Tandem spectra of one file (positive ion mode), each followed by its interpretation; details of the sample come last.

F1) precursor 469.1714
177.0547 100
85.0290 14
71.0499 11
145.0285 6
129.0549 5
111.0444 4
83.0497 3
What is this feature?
[M+H-H2O]+ of C22H30O12; a weak lead is COc1cc(C=CC(=O)OC2OC(C)C(OC3OC(C)C(O)C(O)C3O)C(O)C2O)ccc1O or something close to it. (p = 0.51). It comes off at 388 s.
Annotated peaks: 71.0499 = C4H7O+; 85.0290 = C4H5O2+; 129.0549 = C6H9O3+; 145.0285 = C9H5O2+; 177.0547 = C10H9O3+

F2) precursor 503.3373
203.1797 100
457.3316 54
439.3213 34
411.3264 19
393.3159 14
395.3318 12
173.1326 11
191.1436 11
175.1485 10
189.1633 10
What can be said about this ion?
Likely Medicagenic acid, CC1(C)CCC2(C(=O)O)CCC3(C)C(=CCC4C5(C)CC(O)C(O)C(C)(C(=O)O)C5CCC43C)C2C1 or a close isomer (C30H46O6, [M+H]+). (p = 0.82). It comes off at 346 s.
Structure candidates for C30H46O6 [M+H]+, most likely first: Medicagenic acid, CC1(C)CCC2(C(=O)O)CCC3(C)C(=CCC4C5(C)CC(O)C(O)C(C)(C(=O)O)C5CCC43C)C2C1 42%; not listed 58%
Annotated peaks: 173.1326 = C13H17+; 175.1485 = C13H19+; 189.1633 = C14H21+; 191.1436 = C13H19O+; 203.1797 = C15H23+; 393.3159 = C28H41O+ (loss of C2H6O5); 395.3318 = C28H43O+ (loss of C2H4O5); 411.3264 = C28H43O2+ (loss of C2H4O4); 439.3213 = C29H43O3+ (loss of CH2O2 + H2O); 457.3316 = C29H45O4+ (loss of CH2O2)

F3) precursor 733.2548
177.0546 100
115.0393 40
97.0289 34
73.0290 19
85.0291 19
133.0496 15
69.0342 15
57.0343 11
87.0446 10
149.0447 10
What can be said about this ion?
Best ion formula, uncertain: C32H45O19+. (p = 0.83). It comes off at 389 s.
Annotated peaks: 57.0343 = C3H5O+; 69.0342 = C4H5O+; 73.0290 = C3H5O2+; 85.0291 = C4H5O2+; 87.0446 = C4H7O2+; 97.0289 = C5H5O2+; 115.0393 = C5H7O3+; 133.0496 = C5H9O4+; 149.0447 = C5H9O5+; 177.0546 = C10H9O3+

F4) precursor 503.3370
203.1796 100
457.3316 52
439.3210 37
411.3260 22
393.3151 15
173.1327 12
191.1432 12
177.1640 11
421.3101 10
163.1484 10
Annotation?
Likely Medicagenic acid, CC1(C)CCC2(C(=O)O)CCC3(C)C(=CCC4C5(C)CC(O)C(O)C(C)(C(=O)O)C5CCC43C)C2C1 or a close isomer (C30H46O6, [M+H]+). (p = 0.82). It comes off at 349 s.
Structure candidates for C30H46O6 [M+H]+, most likely first: Medicagenic acid, CC1(C)CCC2(C(=O)O)CCC3(C)C(=CCC4C5(C)CC(O)C(O)C(C)(C(=O)O)C5CCC43C)C2C1 42%; not listed 58%
Annotated peaks: 163.1484 = C12H19+; 173.1327 = C13H17+; 177.1640 = C13H21+; 191.1432 = C13H19O+; 203.1796 = C15H23+; 393.3151 = C28H41O+ (loss of C2H6O5); 411.3260 = C28H43O2+ (loss of C2H4O4); 421.3101 = C29H41O2+ (loss of CH6O4); 439.3210 = C29H43O3+ (loss of CH2O2 + H2O); 457.3316 = C29H45O4+ (loss of CH2O2)

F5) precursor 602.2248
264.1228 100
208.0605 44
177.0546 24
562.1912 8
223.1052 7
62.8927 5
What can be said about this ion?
Tentative formulas, best first: C30H36NO12+ 0.20. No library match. It comes off at 356 s.

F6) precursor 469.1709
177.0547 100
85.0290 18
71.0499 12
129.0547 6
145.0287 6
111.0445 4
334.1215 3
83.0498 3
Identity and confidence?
[M+H-H2O]+ of C22H30O12; a weak lead is COc1cc(C=CC(=O)OC2OC(C)C(OC3OC(C)C(O)C(O)C3O)C(O)C2O)ccc1O or something close to it. (p = 0.51). It comes off at 373 s.
Annotated peaks: 71.0499 = C4H7O+; 85.0290 = C4H5O2+; 111.0445 = C6H7O2+; 129.0547 = C6H9O3+; 145.0287 = C9H5O2+; 177.0547 = C10H9O3+

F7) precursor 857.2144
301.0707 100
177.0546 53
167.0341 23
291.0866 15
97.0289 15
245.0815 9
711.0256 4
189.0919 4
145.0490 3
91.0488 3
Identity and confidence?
Likely formula C40H40O21 ([M+H]+, ion C40H41O21+). Class: Flavonoids. (p = 0.88). It comes off at 355 s.
Annotated peaks: 97.0289 = C5H5O2+; 167.0341 = C8H7O4+; 177.0546 = C10H9O3+; 245.0815 = C14H13O4+; 291.0866 = C15H15O6+; 301.0707 = C16H13O6+

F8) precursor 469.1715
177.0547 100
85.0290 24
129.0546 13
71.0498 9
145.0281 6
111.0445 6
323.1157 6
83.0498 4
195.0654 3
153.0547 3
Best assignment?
[M+H-H2O]+ of C22H30O12; a weak lead is COc1cc(C=CC(=O)OC2OC(C)C(OC3OC(C)C(O)C(O)C3O)C(O)C2O)ccc1O or something close to it. (p = 0.51). It comes off at 383 s.
Annotated peaks: 71.0498 = C4H7O+; 83.0498 = C5H7O+; 85.0290 = C4H5O2+; 111.0445 = C6H7O2+; 129.0546 = C6H9O3+; 145.0281 = C9H5O2+; 177.0547 = C10H9O3+

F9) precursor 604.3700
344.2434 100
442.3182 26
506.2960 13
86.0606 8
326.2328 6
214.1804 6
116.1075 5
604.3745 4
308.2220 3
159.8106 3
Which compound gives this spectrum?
Mass differences fit C6H10O5 to 442.3182. Tentative formulas, best first: C30H54NO11+ 0.73. If C30H54NO11+: main product ions: 506.2960 C24H44NO10+, 442.3182 C24H44NO6+, 344.2434 C18H34NO5+, 326.2328 C18H32NO4+, 214.1804 C12H24NO2+. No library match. It comes off at 365 s.

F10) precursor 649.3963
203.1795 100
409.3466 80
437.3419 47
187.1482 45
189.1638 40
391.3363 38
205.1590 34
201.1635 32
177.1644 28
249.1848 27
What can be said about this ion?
Likely CC1(C)CCC2(C(=O)O)CCC3(C)C(=CCC4C5(C)CCC(OC6OC(C(=O)O)C(O)C(O)C6O)C(C)(CO)C5CCC43C)C2C1 or a close isomer (C36H56O10, [M+H]+). (p = 0.89). It comes off at 357 s.
Structure candidates for C36H56O10 [M+H]+, most likely first: CC1(C)CCC2(C(=O)O)CCC3(C)C(=CCC4C5(C)CCC(OC6OC(C(=O)O)C(O)C(O)C6O)C(C)(CO)C5CCC43C)C2C1 23%; not listed 77%
Annotated peaks: 177.1644 = C13H21+; 187.1482 = C14H19+; 189.1638 = C14H21+; 201.1635 = C15H21+; 203.1795 = C15H23+; 205.1590 = C14H21O+; 249.1848 = C16H25O2+; 391.3363 = C29H43+; 409.3466 = C29H45O+; 437.3419 = C30H45O2+

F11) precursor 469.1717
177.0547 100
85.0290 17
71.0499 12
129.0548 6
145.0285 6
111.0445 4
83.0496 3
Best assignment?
[M+H-H2O]+ of C22H30O12; a weak lead is COc1cc(C=CC(=O)OC2OC(C)C(OC3OC(C)C(O)C(O)C3O)C(O)C2O)ccc1O or something close to it. (p = 0.51). It comes off at 387 s.
Annotated peaks: 71.0499 = C4H7O+; 85.0290 = C4H5O2+; 129.0548 = C6H9O3+; 145.0285 = C9H5O2+; 177.0547 = C10H9O3+

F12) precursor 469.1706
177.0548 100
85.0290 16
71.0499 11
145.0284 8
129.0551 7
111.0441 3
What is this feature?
[M+H-H2O]+ of C22H30O12; a weak lead is COc1cc(C=CC(=O)OC2OC(C)C(OC3OC(C)C(O)C(O)C3O)C(O)C2O)ccc1O or something close to it. (p = 0.51). It comes off at 376 s.
Annotated peaks: 71.0499 = C4H7O+; 85.0290 = C4H5O2+; 129.0551 = C6H9O3+; 145.0284 = C9H5O2+; 177.0548 = C10H9O3+

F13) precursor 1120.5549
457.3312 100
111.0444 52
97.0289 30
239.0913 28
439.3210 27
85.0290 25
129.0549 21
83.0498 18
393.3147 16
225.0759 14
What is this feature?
[M+NH4]+ of C53H82O24; a weak lead is Celosin I, CC1OC(OC(=O)C23CCC(C)(C)CC2C2=CCC4C5(C)CC(O)C(OC6OC(C(=O)O)C(O)C(O)C6O)C(C)(C(=O)O)C5CCC4(C)C2(C)CC3)C(OC2OC(C)C(OC3OCC(O)C(O)C3O)C(O)C2O)C(O)C1O or something close to it. Class: Prenol lipids. (p = 0.52). It comes off at 348 s.
Structure candidates for C53H82O24 [M+NH4]+, most likely first: Celosin I, CC1OC(OC(=O)C23CCC(C)(C)CC2C2=CCC4C5(C)CC(O)C(OC6OC(C(=O)O)C(O)C(O)C6O)C(C)(C(=O)O)C5CCC4(C)C2(C)CC3)C(OC2OC(C)C(OC3OCC(O)C(O)C3O)C(O)C2O)C(O)C1O 18%; CC1OC(OC(=O)C23CCC(C)(C)CC2C2=CCC4C5(C(=O)O)CCC(O)C(C)(C(=O)O)C5CCC4(C)C2(C)CC3)C(OC2OC(C)C(OC3OC(CO)C(OC4OCC(O)C(O)C4O)C(O)C3O)C(O)C2O)C(O)C1O 5%; not listed 77%
Annotated peaks: 83.0498 = C5H7O+; 85.0290 = C4H5O2+; 97.0289 = C5H5O2+; 111.0444 = C6H7O2+; 129.0549 = C6H9O3+; 225.0759 = C11H13O5+; 239.0913 = C12H15O5+; 393.3147 = C28H41O+; 439.3210 = C29H43O3+; 457.3312 = C29H45O4+

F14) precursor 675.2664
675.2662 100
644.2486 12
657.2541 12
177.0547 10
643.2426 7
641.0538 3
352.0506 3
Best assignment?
Mass differences fit CH4O to 643.2426. Tentative formulas, best first: C35H39N4O10+ 0.22; C29H48NaO14S+ 0.13. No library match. It comes off at 398 s.

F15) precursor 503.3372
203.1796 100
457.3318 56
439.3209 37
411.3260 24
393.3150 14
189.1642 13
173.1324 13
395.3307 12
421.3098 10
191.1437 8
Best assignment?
Likely Medicagenic acid, CC1(C)CCC2(C(=O)O)CCC3(C)C(=CCC4C5(C)CC(O)C(O)C(C)(C(=O)O)C5CCC43C)C2C1 or a close isomer (C30H46O6, [M+H]+). (p = 0.82). It comes off at 412 s.
Structure candidates for C30H46O6 [M+H]+, most likely first: Medicagenic acid, CC1(C)CCC2(C(=O)O)CCC3(C)C(=CCC4C5(C)CC(O)C(O)C(C)(C(=O)O)C5CCC43C)C2C1 30%; not listed 70%
Annotated peaks: 173.1324 = C13H17+; 189.1642 = C14H21+; 191.1437 = C13H19O+; 203.1796 = C15H23+; 393.3150 = C28H41O+ (loss of C2H6O5); 395.3307 = C28H43O+ (loss of C2H4O5); 411.3260 = C28H43O2+ (loss of C2H4O4); 421.3098 = C29H41O2+ (loss of CH6O4); 439.3209 = C29H43O3+ (loss of CH2O2 + H2O); 457.3318 = C29H45O4+ (loss of CH2O2)

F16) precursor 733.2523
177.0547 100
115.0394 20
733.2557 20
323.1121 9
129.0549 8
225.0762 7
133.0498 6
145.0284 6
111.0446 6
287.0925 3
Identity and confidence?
Best ion formula, uncertain: C32H45O19+. (p = 0.83). It comes off at 404 s.
Annotated peaks: 111.0446 = C6H7O2+; 115.0394 = C5H7O3+; 129.0549 = C6H9O3+; 133.0498 = C5H9O4+; 145.0284 = C9H5O2+; 177.0547 = C10H9O3+; 225.0762 = C11H13O5+; 323.1121 = C16H19O7+; 733.2557 = precursor

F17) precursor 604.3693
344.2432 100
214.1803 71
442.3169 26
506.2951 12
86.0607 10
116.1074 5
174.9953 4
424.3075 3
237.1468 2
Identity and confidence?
Mass differences fit C6H10O5 to 442.3169. Tentative formulas, best first: C30H54NO11+ 0.81. If C30H54NO11+: assigned ions: 506.2951 C24H44NO10+, 442.3169 C24H44NO6+, 344.2432 C18H34NO5+, 214.1803 C12H24NO2+. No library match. It comes off at 376 s.

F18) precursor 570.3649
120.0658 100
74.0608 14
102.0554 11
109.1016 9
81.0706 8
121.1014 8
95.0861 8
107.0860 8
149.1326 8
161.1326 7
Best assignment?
Tentative formulas, best first: C30H52NO9+ 0.67. If C30H52NO9+: main product ions: 161.1326 C12H17+, 149.1326 C11H17+, 121.1014 C9H13+, 120.0658 C4H10NO3+, 109.1016 C8H13+, 107.0860 C8H11+, 102.0554 C4H8NO2+, 95.0861 C7H11+, 81.0706 C6H9+, 74.0608 C3H8NO+. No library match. It comes off at 351 s.

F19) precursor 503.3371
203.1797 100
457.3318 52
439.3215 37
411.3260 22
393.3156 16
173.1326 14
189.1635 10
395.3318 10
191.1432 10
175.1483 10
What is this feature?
Likely Medicagenic acid, CC1(C)CCC2(C(=O)O)CCC3(C)C(=CCC4C5(C)CC(O)C(O)C(C)(C(=O)O)C5CCC43C)C2C1 or a close isomer (C30H46O6, [M+H]+). (p = 0.82). It comes off at 348 s.
Structure candidates for C30H46O6 [M+H]+, most likely first: Medicagenic acid, CC1(C)CCC2(C(=O)O)CCC3(C)C(=CCC4C5(C)CC(O)C(O)C(C)(C(=O)O)C5CCC43C)C2C1 42%; not listed 58%
Annotated peaks: 173.1326 = C13H17+; 175.1483 = C13H19+; 189.1635 = C14H21+; 191.1432 = C13H19O+; 203.1797 = C15H23+; 393.3156 = C28H41O+ (loss of C2H6O5); 395.3318 = C28H43O+ (loss of C2H4O5); 411.3260 = C28H43O2+ (loss of C2H4O4); 439.3215 = C29H43O3+ (loss of CH2O2 + H2O); 457.3318 = C29H45O4+ (loss of CH2O2)

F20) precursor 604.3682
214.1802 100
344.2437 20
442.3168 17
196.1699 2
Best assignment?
Mass differences fit C6H10O5 to 442.3168. Tentative formulas, best first: C30H54NO11+ 0.70. If C30H54NO11+: peaks explained: 442.3168 C24H44NO6+, 344.2437 C18H34NO5+, 214.1802 C12H24NO2+. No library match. It comes off at 375 s.

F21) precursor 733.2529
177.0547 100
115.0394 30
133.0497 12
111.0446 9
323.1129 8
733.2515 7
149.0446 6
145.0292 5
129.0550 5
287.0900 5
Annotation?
Best ion formula, uncertain: C32H45O19+. (p = 0.83). It comes off at 398 s.
Annotated peaks: 111.0446 = C6H7O2+; 115.0394 = C5H7O3+; 129.0550 = C6H9O3+; 133.0497 = C5H9O4+; 145.0292 = C9H5O2+; 149.0446 = C5H9O5+; 177.0547 = C10H9O3+; 323.1129 = C16H19O7+; 733.2515 = precursor

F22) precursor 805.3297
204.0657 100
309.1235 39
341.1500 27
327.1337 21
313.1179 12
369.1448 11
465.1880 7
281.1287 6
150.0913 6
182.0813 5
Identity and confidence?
[M+H]+ of C41H48N4O13; a weak lead is Ep-PxB-5, C=CC1=C(C)C(=Cc2[nH]c(C3c4[nH]c(Cc5[nH]c(C=O)c(C)c5CCOC5OC(CO)C(O)C(O)C5O)c(C)c4C(=O)C3C(=O)OC)c(CCC(=O)O)c2C)NC1=O or something close to it. A better scan would help confirm this. (p = 0.61). It comes off at 355 s.
Structure candidates for C41H48N4O13 [M+H]+, most likely first: Ep-PxB-5, C=CC1=C(C)C(=Cc2[nH]c(C3c4[nH]c(Cc5[nH]c(C=O)c(C)c5CCOC5OC(CO)C(O)C(O)C5O)c(C)c4C(=O)C3C(=O)OC)c(CCC(=O)O)c2C)NC1=O 61%; not listed 39%
Annotated peaks: 150.0913 = C9H12NO+; 182.0813 = C9H12NO3+; 204.0657 = C11H10NO3+; 281.1287 = C17H17N2O2+; 309.1235 = C18H17N2O3+; 313.1179 = C17H17N2O4+; 327.1337 = C18H19N2O4+; 341.1500 = C19H21N2O4+; 369.1448 = C20H21N2O5+; 465.1880 = C22H29N2O9+

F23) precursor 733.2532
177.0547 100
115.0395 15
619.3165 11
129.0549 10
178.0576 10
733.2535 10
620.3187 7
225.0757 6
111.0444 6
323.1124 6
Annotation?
Best ion formula, uncertain: C32H45O19+. A better scan would help confirm this. (p = 0.82). It comes off at 402 s.
Annotated peaks: 111.0444 = C6H7O2+; 115.0395 = C5H7O3+; 129.0549 = C6H9O3+; 177.0547 = C10H9O3+; 225.0757 = C11H13O5+; 323.1124 = C16H19O7+; 733.2535 = precursor

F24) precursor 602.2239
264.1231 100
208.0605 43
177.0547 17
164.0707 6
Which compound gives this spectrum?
Tentative formulas, best first: C30H36NO12+ 0.71. If C30H36NO12+: assigned ions: 264.1231 C14H18NO4+, 208.0605 C10H10NO4+, 177.0547 C10H9O3+, 164.0707 C9H10NO2+. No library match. It comes off at 355 s.

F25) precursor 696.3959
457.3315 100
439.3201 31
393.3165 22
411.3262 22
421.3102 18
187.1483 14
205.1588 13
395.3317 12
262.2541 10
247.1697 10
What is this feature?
Likely Medicagenic acid 3-O-b-glucuronide, CC1(C)CCC2(C(=O)O)CCC3(C)C(=CCC4C5(C)CC(O)C(OC6OC(C(=O)O)C(O)C(O)C6O)C(C)(C(=O)O)C5CCC43C)C2C1 or a close isomer (C36H54O12, [M+NH4]+). (p = 0.79). It comes off at 413 s.
Structure candidates for C36H54O12 [M+NH4]+, most likely first: Medicagenic acid 3-O-b-glucuronide, CC1(C)CCC2(C(=O)O)CCC3(C)C(=CCC4C5(C)CC(O)C(OC6OC(C(=O)O)C(O)C(O)C6O)C(C)(C(=O)O)C5CCC43C)C2C1 10%; not listed 90%
Annotated peaks: 187.1483 = C14H19+; 205.1588 = C14H21O+; 247.1697 = C16H23O2+; 262.2541 = C18H32N+; 393.3165 = C28H41O+; 395.3317 = C28H43O+; 411.3262 = C28H43O2+; 421.3102 = C29H41O2+; 439.3201 = C29H43O3+; 457.3315 = C29H45O4+

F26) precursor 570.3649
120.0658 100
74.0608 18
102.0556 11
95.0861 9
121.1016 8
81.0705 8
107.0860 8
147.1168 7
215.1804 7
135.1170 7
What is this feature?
Tentative formulas, best first: C30H52NO9+ 0.60. If C30H52NO9+: peaks explained: 215.1804 C16H23+, 147.1168 C11H15+, 135.1170 C10H15+, 121.1016 C9H13+, 107.0860 C8H11+, 95.0861 C7H11+, 81.0705 C6H9+. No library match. It comes off at 353 s.

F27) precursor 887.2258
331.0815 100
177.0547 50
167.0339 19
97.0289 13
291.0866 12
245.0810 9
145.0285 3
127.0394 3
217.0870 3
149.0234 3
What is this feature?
Best ion formula, uncertain: C41H43O22+. Class: Flavonoids. A better scan would help confirm this. (p = 0.88). It comes off at 353 s.
Annotated peaks: 97.0289 = C5H5O2+; 167.0339 = C8H7O4+; 177.0547 = C10H9O3+; 245.0810 = C14H13O4+; 291.0866 = C15H15O6+; 331.0815 = C17H15O7+

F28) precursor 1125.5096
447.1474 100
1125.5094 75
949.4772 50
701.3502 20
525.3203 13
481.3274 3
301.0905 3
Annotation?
[M+Na]+ of C53H82O24; a weak lead is Celosin I, CC1OC(OC(=O)C23CCC(C)(C)CC2C2=CCC4C5(C)CC(O)C(OC6OC(C(=O)O)C(O)C(O)C6O)C(C)(C(=O)O)C5CCC4(C)C2(C)CC3)C(OC2OC(C)C(OC3OCC(O)C(O)C3O)C(O)C2O)C(O)C1O or something close to it. Class: Prenol lipids. (p = 0.52). It comes off at 349 s.
Structure candidates for C53H82O24 [M+Na]+, most likely first: Celosin I, CC1OC(OC(=O)C23CCC(C)(C)CC2C2=CCC4C5(C)CC(O)C(OC6OC(C(=O)O)C(O)C(O)C6O)C(C)(C(=O)O)C5CCC4(C)C2(C)CC3)C(OC2OC(C)C(OC3OCC(O)C(O)C3O)C(O)C2O)C(O)C1O 40%; not listed 60%
Annotated peaks: 447.1474 = C17H28NaO12+; 701.3502 = C36H54NaO12+; 949.4772 = C47H74NaO18+ (loss of C6H8O6); 1125.5094 = precursor

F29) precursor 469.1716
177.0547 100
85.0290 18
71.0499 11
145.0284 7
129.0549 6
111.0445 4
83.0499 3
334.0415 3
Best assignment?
[M+H-H2O]+ of C22H30O12; a weak lead is COc1cc(C=CC(=O)OC2OC(C)C(OC3OC(C)C(O)C(O)C3O)C(O)C2O)ccc1O or something close to it. (p = 0.51). It comes off at 387 s.
Annotated peaks: 71.0499 = C4H7O+; 85.0290 = C4H5O2+; 129.0549 = C6H9O3+; 145.0284 = C9H5O2+; 177.0547 = C10H9O3+

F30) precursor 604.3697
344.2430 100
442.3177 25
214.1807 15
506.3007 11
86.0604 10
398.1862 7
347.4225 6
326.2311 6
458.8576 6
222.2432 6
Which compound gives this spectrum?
Mass differences fit C6H10O5 to 442.3177. Small ions: 86.0604 C4H8NO+. No confident formula. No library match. It comes off at 376 s.

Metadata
Species: Celosia argentea
MS platform: Orbitrap Fusion
Material: leaf
Setting: botanical garden, adult live plants
Dataset: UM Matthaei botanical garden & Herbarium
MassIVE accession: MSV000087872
